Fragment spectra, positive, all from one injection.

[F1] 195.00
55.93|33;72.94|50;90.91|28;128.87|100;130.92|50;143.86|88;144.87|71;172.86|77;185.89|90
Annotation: Reads as inorganic or metal-containing ion. This scan alone may not settle the call. tR 20.0 min.

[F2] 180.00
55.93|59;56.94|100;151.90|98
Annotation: Reads as inorganic or metal-containing ion. This scan alone may not settle the call. tR 20.0 min.

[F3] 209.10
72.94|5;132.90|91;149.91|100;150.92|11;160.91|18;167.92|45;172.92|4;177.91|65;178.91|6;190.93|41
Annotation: Reads as inorganic or metal-containing ion. This scan alone may not settle the call. tR 20.0 min.

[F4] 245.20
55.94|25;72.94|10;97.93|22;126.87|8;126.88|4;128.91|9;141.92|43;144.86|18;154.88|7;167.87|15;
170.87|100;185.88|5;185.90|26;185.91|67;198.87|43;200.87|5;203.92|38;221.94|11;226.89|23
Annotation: Reads as inorganic or metal-containing ion. This scan alone may not settle the call. tR 20.0 min.

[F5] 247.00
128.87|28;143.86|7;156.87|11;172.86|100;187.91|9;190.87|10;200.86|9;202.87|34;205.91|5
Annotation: Reads as inorganic or metal-containing ion. This scan alone may not settle the call. tR 20.0 min.

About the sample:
MS platform: ABI Sciex 5600 TripleTOF
Study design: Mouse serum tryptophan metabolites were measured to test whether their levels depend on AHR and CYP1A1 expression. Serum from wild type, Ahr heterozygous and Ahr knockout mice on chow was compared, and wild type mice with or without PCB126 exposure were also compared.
Run type: standard
Run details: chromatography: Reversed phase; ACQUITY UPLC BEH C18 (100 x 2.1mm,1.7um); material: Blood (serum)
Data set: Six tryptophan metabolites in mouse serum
